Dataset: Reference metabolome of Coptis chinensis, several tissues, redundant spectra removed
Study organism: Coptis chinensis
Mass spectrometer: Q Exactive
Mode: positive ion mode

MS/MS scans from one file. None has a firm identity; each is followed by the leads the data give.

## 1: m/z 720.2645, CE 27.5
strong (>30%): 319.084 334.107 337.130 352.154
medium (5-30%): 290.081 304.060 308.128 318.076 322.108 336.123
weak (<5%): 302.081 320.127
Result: Formula candidates: C38H42NO13+ 0.56. Under C38H42NO13+: assigned ions: 352.154 C21H22NO4+, 336.123 C20H18NO4+, 334.107 C20H16NO4+, 322.108 C19H16NO4+, 318.076 C19H12NO4+, 308.128 C19H18NO3+, 304.060 C18H10NO4+, 290.081 C18H12NO3+.

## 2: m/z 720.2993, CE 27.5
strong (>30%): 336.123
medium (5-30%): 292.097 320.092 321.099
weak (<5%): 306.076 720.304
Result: Tentative composition C38H43N5NaO8+. Confidence 0.66.
Annotated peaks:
292.097 C18H14NO3+
720.304 C38H43N5NaO8+ (precursor)

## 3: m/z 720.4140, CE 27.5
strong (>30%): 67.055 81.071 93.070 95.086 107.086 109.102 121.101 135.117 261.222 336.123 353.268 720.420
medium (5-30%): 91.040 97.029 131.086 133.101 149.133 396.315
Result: Low-mass fragments fit 149.133 C11H17+, 135.117 C10H15+, 133.101 C10H13+, 131.086 C10H11+, 121.101 C9H13+, 109.102 C8H13+, 107.086 C8H11+, 97.029 C5H5O2+, 93.070 C7H9+, 91.040 C3H7O3+, 81.071 C6H9+.

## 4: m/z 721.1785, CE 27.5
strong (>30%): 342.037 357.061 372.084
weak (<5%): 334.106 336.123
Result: Formula candidates: C24H37N2O23+ 0.13.

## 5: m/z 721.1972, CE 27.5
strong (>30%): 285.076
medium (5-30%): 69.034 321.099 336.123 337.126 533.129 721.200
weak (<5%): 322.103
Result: Likely formula C33H36O18 ([M+H]+, ion C33H37O18+). Likely class: Flavonoids. Confidence 0.86.
Annotated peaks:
69.034 C4H5O+
285.076 C16H13O5+
533.129 C25H25O13+
721.200 C33H37O18+ (precursor)
Chance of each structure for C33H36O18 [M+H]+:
COc1ccc(-c2cc(=O)c3c(O)cc(OC4OC(COC(=O)CC(=O)O)C(O)C(O)C4OC4OC(C)C(OC(C)=O)C(O)C4O)cc3o2)cc1 (in silico), p=10%
something else, p=90%

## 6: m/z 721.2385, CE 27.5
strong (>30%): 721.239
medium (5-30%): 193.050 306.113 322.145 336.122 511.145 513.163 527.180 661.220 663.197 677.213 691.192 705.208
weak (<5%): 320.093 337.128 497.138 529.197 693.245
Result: Formula candidates: C40H37N2O11+ 0.09. Neutral losses: CO to 693.245, C2H4O2 to 661.220.

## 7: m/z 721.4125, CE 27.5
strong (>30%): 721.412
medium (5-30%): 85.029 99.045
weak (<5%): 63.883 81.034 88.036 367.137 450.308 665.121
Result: Low-mass fragments fit 99.045 C5H7O2+, 85.029 C4H5O2+, 81.034 C5H5O+.

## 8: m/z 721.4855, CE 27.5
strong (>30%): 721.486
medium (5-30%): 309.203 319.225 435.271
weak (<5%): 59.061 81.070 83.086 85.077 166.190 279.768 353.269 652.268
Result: Low-mass fragments fit 85.077 C4H9N2+, 83.086 C6H11+, 81.070 C6H9+.
